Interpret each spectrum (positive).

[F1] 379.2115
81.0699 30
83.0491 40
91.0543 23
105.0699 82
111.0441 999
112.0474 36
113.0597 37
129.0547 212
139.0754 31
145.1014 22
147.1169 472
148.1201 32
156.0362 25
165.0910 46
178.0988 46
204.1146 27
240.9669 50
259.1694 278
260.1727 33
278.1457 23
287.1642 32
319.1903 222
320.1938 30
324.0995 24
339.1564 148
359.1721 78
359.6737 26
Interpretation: C21H31O6+; most likely C21H30O6 as [M+H]+. No structure assigned. Estimated probability 0.82. Retention time: 6.0 min.
Peak formulas, by exact mass: 319.1903 = C19H27O4+ (C2H4O2 lost) | 259.1694 = C17H23O2+ (C4H8O4 lost) | 165.0910 = C10H13O2+ | 147.1169 = C11H15+ | 129.0547 = C6H9O3+ | 111.0441 = C6H7O2+ | 105.0699 = C8H9+

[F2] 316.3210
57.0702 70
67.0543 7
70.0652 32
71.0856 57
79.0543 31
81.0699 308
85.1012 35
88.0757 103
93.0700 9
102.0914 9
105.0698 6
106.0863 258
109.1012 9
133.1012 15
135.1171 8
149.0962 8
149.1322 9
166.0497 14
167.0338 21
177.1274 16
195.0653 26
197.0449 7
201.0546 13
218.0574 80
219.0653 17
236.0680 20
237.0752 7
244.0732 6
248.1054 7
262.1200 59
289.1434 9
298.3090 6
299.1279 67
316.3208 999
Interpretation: Ion formula probably C19H42NO2+. Estimated probability 0.87. Retention time: 6.0 min.
Ranked candidates: Methyl stearate, CCCCCCCCCCCCCCCCCC(=O)OC as [M+NH4]+ (30%) | FA 19:0, CCCCCCCCCCCCCCCCCCC(=O)O as [M+NH4]+ (15%) | 2-[2-hydroxyethyl(pentadecyl)amino]ethanol, CCCCCCCCCCCCCCCN(CCO)CCO as [M+H]+ (5%) | something else (50%)
Peak formulas, by exact mass: 316.3208 = C19H42NO2+ (precursor) | 106.0863 = C4H12NO2+ | 88.0757 = C4H10NO+ | 85.1012 = C6H13+ | 81.0699 = C6H9+ | 79.0543 = C6H7+ | 71.0856 = C5H11+ | 70.0652 = C4H8N+ | 57.0702 = C4H9+

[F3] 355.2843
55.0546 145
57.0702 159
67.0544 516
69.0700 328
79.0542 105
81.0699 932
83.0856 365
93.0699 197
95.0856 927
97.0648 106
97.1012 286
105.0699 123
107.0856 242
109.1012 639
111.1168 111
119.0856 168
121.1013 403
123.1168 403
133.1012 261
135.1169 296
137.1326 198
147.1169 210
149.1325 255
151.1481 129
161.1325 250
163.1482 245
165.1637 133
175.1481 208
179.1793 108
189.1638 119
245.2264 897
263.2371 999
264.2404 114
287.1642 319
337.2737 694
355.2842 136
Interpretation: C21H39O4+; most likely C21H38O4 as [M+H]+. No structure assigned. Estimated probability 0.97. Retention time: 6.0 min.
Peak formulas, by exact mass: 355.2842 = C21H39O4+ (precursor) | 337.2737 = C21H37O3+ (H2O lost) | 263.2371 = C18H31O+ (C3H8O3 lost) | 245.2264 = C18H29+ (C3H10O4 lost) | 189.1638 = C14H21+ (C7H18O4 lost) | 179.1793 = C13H23+ (C8H16O4 lost) | 175.1481 = C13H19+ (C8H20O4 lost) | 165.1637 = C12H21+ (C9H18O4 lost) | 163.1482 = C12H19+ (C9H20O4 lost) | 161.1325 = C12H17+ (C9H22O4 lost) | 151.1481 = C11H19+ | 149.1325 = C11H17+ | 147.1169 = C11H15+ | 137.1326 = C10H17+ | 135.1169 = C10H15+ | 133.1012 = C10H13+ | 123.1168 = C9H15+ | 121.1013 = C9H13+ | 119.0856 = C9H11+ | 111.1168 = C8H15+ | 109.1012 = C8H13+ | 107.0856 = C8H11+ | 105.0699 = C8H9+ | 97.1012 = C7H13+ | 97.0648 = C6H9O+ | 95.0856 = C7H11+ | 93.0699 = C7H9+ | 83.0856 = C6H11+ | 81.0699 = C6H9+ | 79.0542 = C6H7+ | 69.0700 = C5H9+ | 67.0544 = C5H7+ | 57.0702 = C4H9+ | 55.0546 = C4H7+

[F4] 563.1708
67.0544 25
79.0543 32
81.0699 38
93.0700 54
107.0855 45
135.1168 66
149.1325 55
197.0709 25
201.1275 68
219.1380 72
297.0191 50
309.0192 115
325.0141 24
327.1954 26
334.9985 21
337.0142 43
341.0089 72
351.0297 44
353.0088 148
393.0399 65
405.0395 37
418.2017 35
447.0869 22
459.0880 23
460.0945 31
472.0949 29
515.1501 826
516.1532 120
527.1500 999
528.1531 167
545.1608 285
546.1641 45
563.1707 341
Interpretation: Mass differences fit H2O to 545.1608, 2 H2O to 527.1500. Ranked ion formulas (unconfirmed): C34H27O8+ 0.83. Assuming C34H27O8+: peaks explained: 545.1608 C34H25O7+, 527.1500 C34H23O6+, 515.1501 C33H23O6+, 201.1275 C14H17O+, 135.1168 C10H15+, 107.0855 C8H11+, 93.0700 C7H9+. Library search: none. Retention time: 6.0 min.

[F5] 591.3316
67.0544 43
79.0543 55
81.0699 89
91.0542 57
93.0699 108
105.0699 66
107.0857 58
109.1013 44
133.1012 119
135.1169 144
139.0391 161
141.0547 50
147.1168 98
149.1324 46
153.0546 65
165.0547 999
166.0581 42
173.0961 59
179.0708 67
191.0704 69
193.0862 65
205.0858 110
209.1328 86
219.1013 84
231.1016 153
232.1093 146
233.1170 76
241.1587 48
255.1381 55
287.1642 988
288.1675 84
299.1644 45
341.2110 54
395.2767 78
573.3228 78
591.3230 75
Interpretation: Ranked ion formulas (unconfirmed): C36H47O7+ 0.90. Assuming C36H47O7+: peaks explained: 573.3228 C36H45O6+, 341.2110 C22H29O3+, 299.1644 C19H23O3+, 287.1642 C18H23O3+, 255.1381 C17H19O2+, 241.1587 C17H21O+, 233.1170 C14H17O3+, 231.1016 C14H15O3+, 219.1013 C13H15O3+, 209.1328 C16H17+, 205.0858 C12H13O3+, 193.0862 C11H13O3+, 191.0704 C11H11O3+, 179.0708 C10H11O3+, 173.0961 C12H13O+, 165.0547 C9H9O3+, 153.0546 C8H9O3+, 149.1324 C11H17+, 147.1168 C11H15+, 141.0547 C7H9O3+, 139.0391 C7H7O3+, 135.1169 C10H15+, 133.1012 C10H13+, 109.1013 C8H13+, 107.0857 C8H11+, 105.0699 C8H9+, 93.0699 C7H9+, 91.0542 C7H7+, 81.0699 C6H9+, 79.0543 C6H7+, 67.0544 C5H7+. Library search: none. Retention time: 6.0 min.

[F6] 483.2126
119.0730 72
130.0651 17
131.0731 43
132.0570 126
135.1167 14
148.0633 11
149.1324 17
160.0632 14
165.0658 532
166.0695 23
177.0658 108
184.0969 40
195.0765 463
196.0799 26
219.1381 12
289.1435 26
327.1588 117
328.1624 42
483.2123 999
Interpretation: Ion formula probably C26H31N2O7+. Estimated probability 0.51. Retention time: 6.0 min.
Peak formulas, by exact mass: 483.2123 = C26H31N2O7+ (precursor) | 327.1588 = C20H23O4+ (C6H8N2O3 lost) | 289.1435 = C17H21O4+ (C9H10N2O3 lost) | 195.0765 = C9H11N2O3+ | 184.0969 = C9H14NO3+ | 177.0658 = C9H9N2O2+ | 165.0658 = C8H9N2O2+ | 132.0570 = C9H8O+• | 119.0730 = C8H9N+•

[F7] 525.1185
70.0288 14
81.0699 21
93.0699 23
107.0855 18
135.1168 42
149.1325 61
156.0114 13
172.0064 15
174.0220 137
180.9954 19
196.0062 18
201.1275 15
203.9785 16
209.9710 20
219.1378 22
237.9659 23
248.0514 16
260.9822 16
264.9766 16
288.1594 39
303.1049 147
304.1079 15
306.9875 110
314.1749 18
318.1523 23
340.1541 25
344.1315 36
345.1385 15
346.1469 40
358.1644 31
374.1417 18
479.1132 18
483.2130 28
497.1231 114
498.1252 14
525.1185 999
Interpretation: Mass differences fit CO to 497.1231, CH2O2 to 479.1132. Fragments with one fitting formula: 149.1325 C11H17+, 135.1168 C10H15+, 107.0855 C8H11+, 93.0699 C7H9+, 81.0699 C6H9+, 70.0288 C3H4NO+. Ranked ion formulas (unconfirmed): C22H25N2O11S+ 0.23. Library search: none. Retention time: 6.0 min.

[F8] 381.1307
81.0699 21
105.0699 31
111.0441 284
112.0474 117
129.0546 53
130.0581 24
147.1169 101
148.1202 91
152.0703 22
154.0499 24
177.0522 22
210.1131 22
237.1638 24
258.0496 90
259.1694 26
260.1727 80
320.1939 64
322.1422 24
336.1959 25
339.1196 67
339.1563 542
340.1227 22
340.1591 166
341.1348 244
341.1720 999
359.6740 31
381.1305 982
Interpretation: Ion formula probably C20H22NaO6+. Much of the strong signal is not assigned to this ion. Retention time: 6.0 min.

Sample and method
Organism: Alternaria
Acquired on: Q Exactive
Extract: ethyl acetate
Time: 3 weeks
Material: fungal culture extract
Method: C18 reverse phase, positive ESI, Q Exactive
Dataset: Chemical and Genetic Fungal Diversity
Repository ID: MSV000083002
